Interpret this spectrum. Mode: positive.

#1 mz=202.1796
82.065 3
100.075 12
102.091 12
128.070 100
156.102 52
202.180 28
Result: Best ion formula, uncertain: C11H24NO2+. Much of the strong signal is not assigned to this ion. Eluted at 20 s.

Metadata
Source: Homo sapiens
Acquired on: Q Exactive
Preparation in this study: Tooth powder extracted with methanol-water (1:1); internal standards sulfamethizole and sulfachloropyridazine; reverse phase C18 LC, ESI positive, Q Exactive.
Clinical group: no disease reported
Material: tooth powder
Method: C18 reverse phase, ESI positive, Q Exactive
Extract: methanol-water (1:1)
Dataset: phase2 1000 teeth
